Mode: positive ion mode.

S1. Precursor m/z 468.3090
48.0178 9
84.0477 12
86.0975 13
91.9274 7
97.0044 9 CH6O3P+
104.1136 8
116.9956 7
125.0008 17 C2H6O4P+
147.1130 7
184.0739 100 C5H15NO4P+
184.1066 14
185.0776 18
211.1504 10
235.9981 8
248.8727 9
281.0401 9
311.1975 8 C14H32O5P+
325.1099 8
350.2743 8
370.9777 8
420.8086 8
451.1578 8
-> Tentative composition C22H47NO7P+. Confidence 0.90. Elutes at 6.1 min.

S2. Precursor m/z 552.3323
98.9861 10
104.1097 10
116.0686 10
149.1304 11
155.0112 26 C3H8O5P+
174.0265 10
184.0730 100 C5H15NO4P+
185.0800 12 C9H13O4+
258.1139 12 C15H16NO3+
260.0465 12 C13H11NO3P+
262.0989 12
283.0462 11
287.1538 11
292.3046 10
335.3179 11
363.2158 11
367.3199 53 C23H43O3+
368.3260 36
369.3409 15
372.6681 10
515.2382 10
525.3768 12
-> Tentative composition C26H51NO9P+. A better scan would help confirm this. Confidence 0.73. Elutes at 7.5 min.

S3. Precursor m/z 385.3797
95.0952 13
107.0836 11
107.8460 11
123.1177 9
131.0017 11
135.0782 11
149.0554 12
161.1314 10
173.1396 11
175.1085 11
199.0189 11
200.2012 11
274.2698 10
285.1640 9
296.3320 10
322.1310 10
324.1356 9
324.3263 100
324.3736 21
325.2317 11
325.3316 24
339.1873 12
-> Tentative composition C23H49N2O2+. A better scan would help confirm this. Elutes at 7.7 min.

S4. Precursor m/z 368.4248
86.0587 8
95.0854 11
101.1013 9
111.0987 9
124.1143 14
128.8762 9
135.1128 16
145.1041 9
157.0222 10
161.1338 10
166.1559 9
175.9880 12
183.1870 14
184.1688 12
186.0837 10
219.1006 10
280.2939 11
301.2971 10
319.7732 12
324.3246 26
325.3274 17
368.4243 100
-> Tentative composition C25H54N+. Much of the strong signal is not assigned to this ion. Elutes at 9.4 min.

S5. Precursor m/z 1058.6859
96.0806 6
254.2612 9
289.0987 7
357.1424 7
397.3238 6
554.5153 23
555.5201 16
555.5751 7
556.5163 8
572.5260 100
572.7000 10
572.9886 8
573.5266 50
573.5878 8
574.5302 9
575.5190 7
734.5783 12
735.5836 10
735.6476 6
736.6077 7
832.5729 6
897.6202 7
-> Mass differences fit C12H20O10 to 734.5783. By mass alone: 96.0806 C6H10N+. No confident formula. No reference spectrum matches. Elutes at 9.5 min.

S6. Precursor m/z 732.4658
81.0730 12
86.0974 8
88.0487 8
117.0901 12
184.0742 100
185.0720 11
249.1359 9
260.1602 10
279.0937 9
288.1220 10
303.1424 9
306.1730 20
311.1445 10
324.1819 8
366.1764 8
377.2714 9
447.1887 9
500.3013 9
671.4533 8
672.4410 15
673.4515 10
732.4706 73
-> By mass alone: 86.0974 C5H12N+. No confident formula. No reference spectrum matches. Elutes at 9.7 min.

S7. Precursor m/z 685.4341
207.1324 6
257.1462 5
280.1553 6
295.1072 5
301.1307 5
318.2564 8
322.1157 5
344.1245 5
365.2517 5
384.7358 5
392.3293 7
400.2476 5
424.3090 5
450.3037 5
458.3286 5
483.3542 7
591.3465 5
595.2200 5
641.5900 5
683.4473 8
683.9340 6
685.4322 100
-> Ion formula C42H63NaO4P+; adduct and structure open. Another ion of the same compound would help confirm this. Elutes at 9.7 min.

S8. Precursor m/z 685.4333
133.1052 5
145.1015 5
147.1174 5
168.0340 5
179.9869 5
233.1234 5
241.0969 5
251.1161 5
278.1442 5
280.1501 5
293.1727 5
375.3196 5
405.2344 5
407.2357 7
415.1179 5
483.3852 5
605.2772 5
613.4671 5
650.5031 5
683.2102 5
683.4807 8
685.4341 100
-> Tentative composition C42H63NaO4P+. Another ion of the same compound would help confirm this. Elutes at 9.7 min.

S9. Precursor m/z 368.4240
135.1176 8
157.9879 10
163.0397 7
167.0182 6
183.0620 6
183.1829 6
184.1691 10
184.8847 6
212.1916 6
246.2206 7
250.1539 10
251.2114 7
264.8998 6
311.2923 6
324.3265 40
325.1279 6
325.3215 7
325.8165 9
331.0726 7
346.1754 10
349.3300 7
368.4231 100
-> Tentative composition C25H54N+. Elutes at 9.8 min.

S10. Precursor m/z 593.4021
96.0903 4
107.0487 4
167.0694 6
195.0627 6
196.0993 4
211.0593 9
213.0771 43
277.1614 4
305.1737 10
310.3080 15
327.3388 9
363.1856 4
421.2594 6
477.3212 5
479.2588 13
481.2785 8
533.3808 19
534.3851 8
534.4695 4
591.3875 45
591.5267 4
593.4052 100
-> Tentative composition C32H58NaO8+. A better scan would help confirm this. Elutes at 10.3 min.

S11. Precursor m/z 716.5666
118.8780 11
164.9199 22
252.2362 9
252.2649 20
264.2672 100 C18H34N+
264.8478 9
265.2736 19
266.2926 10
272.2607 12
282.2775 23 C18H36NO+
421.2734 13
506.4932 30 C33H64NO2+
507.4960 16
518.4937 62 C34H64NO2+
519.4960 33
520.5039 32
521.5184 10
536.5031 32 C34H66NO3+
537.5128 13
656.4502 10
698.5591 17 C40H76NO8+ (H2O lost)
699.5556 15
-> Likely formula C40H77NO9 ([M+H]+, ion C40H78NO9+). Likely class: Sphingolipids. Confidence 0.80. Elutes at 10.8 min.

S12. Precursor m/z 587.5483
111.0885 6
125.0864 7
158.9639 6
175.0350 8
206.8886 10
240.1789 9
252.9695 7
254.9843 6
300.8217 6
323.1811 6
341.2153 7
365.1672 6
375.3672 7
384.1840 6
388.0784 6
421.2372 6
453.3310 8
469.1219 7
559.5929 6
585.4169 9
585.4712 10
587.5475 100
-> Tentative composition C36H72N2NaO2+. Another ion of the same compound would help confirm this. Elutes at 10.8 min.

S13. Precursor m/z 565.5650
109.1194 9
164.9260 9
195.0152 8
226.9498 8
237.1050 8
249.1426 7
281.2960 28 C18H37N2+
282.2785 100 C18H36NO+
282.3348 7
284.2886 7
299.3075 29 C18H39N2O+
309.3243 12
309.9471 8
310.3102 61 C20H40NO+
311.3093 16
327.3328 23
327.3865 7
328.3386 13
329.2090 7
504.1403 7
517.3253 8
562.3350 11
-> Tentative composition C36H73N2O2+. Confidence 0.80. Elutes at 10.9 min.
Candidates for C36H72N2O2 [M+H]+, with the chance of each: N-[2-(hexadecanoylamino)ethyl]octadecanamide, CCCCCCCCCCCCCCCCCC(=O)NCCNC(=O)CCCCCCCCCCCCCCC, p=29% | N-[4-(hexadecanoylamino)butyl]hexadecanamide, CCCCCCCCCCCCCCCC(=O)NCCCCNC(=O)CCCCCCCCCCCCCCC, p=8% | 2-[1-(octadecanoylamino)ethyl]hexadecanamide, CCCCCCCCCCCCCCCCCC(=O)NC(C)C(CCCCCCCCCCCCCC)C(N)=O, p=3% | something else, p=60%

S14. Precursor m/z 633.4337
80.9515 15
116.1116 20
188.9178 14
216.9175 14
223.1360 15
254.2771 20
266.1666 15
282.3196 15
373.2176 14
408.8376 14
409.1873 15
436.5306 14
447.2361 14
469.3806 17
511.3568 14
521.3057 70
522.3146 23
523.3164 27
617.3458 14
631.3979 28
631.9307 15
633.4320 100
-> Tentative composition C35H62NaO8+. A better scan would help confirm this. Much of the strong signal is not assigned to this ion. Elutes at 11.0 min.

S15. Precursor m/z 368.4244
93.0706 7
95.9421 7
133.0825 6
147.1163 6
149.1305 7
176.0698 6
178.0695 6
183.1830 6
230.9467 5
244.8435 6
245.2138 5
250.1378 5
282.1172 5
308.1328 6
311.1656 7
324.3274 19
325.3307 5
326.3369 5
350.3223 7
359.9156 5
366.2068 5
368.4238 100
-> Tentative composition C25H54N+. Elutes at 11.0 min.

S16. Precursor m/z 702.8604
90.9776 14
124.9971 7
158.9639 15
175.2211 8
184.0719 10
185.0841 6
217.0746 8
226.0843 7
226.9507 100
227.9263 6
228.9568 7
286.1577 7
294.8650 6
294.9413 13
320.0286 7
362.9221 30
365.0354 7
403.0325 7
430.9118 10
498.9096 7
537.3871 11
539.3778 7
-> Likely salt cluster ion: C7H14O21P2Na9+. A better scan would help confirm this. Confidence 0.78. Elutes at 13.2 min.

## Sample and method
Sample origin: Mus musculus
Instrument: maXis
Genotype: germ free
Health: healthy
Extract: ethanol-water (9:1)
Sex: female
Method: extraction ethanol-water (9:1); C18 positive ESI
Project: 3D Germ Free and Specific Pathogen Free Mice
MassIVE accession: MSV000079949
